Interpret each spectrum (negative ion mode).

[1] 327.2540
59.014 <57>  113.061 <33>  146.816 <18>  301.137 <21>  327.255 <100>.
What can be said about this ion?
Ion formula probably C19H35O4-. (p = 0.85) The spectrum may be mixed. Observed at 907 s. Collision energy 30.
Assigned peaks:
  327.255 C19H35O4- (precursor)
  113.061 C6H9O2-
  59.014 C2H3O2-

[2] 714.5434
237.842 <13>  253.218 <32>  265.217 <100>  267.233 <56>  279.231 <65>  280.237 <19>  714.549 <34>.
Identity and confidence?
C40H77NO7P-; most likely C40H78NO7P as [M-H]-. No structure assigned. Class: Glycerophospholipids. (p = 0.74) The spectrum may be mixed. Observed at 907 s. Collision energy 30.
Assigned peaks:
  714.549 C40H77NO7P- (precursor)
  267.233 C17H31O2-
  265.217 C17H29O2-

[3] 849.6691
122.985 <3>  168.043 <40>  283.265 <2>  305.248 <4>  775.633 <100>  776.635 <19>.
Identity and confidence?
Likely the lipid SM 39:0;O3 (C44H91N2O7P, [M+CH3COO]-). (p = 0.71). Observed at 907 s. Collision energy 30.
Assigned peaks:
  775.633 C43H88N2O7P- loss of C3H6O2
  305.248 C20H33O2-
  168.043 C4H11NO4P-

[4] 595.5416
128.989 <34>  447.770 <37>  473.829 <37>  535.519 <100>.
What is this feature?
The ion is C36H71N2O4-. A better scan would help confirm this. Much of the strong signal is not assigned to this ion. Observed at 906 s. Collision energy 30.

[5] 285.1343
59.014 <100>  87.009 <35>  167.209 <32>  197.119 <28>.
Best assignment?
Ion formula probably C14H21O6-. (p = 0.72) The spectrum may be mixed. Observed at 907 s. Collision energy 30.
Assigned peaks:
  197.119 C11H17O3- loss of C3H4O3
  87.009 C3H3O3-
  59.014 C2H3O2-

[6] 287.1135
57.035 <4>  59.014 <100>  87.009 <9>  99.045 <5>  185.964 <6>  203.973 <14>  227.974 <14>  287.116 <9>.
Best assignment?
Ion formula probably C13H19O7-. (p = 0.56) The spectrum may be mixed. Observed at 906 s. Collision energy 30.
Assigned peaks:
  287.116 C13H19O7- (precursor)
  99.045 C5H7O2-
  87.009 C3H3O3-
  59.014 C2H3O2-
  57.035 C3H5O-

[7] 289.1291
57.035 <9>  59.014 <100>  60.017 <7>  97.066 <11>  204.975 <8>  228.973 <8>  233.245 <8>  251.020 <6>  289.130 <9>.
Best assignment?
Ion formula probably C13H21O7-. (p = 0.80) The spectrum may be mixed. Observed at 906 s. Collision energy 30.
Assigned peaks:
  289.130 C13H21O7- (precursor)
  97.066 C6H9O-
  59.014 C2H3O2-
  57.035 C3H5O-

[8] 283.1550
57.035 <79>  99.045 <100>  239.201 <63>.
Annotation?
Ion formula probably C15H23O5-. (p = 0.74) The spectrum may be mixed. Observed at 907 s. Collision energy 30.
Assigned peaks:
  99.045 C5H7O2-
  57.035 C3H5O-

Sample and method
Organism: Caenorhabditis elegans
Mass spectrometer: Thermo Orbitrap ID-X Tribrid
Time: day 1 adult
Medium: NGM plates with OP50, 51 mM NaCl
Material: whole worms (day 1 adults)
Method: negative mode lipidomics, C18
Genotype: wild type
Sample: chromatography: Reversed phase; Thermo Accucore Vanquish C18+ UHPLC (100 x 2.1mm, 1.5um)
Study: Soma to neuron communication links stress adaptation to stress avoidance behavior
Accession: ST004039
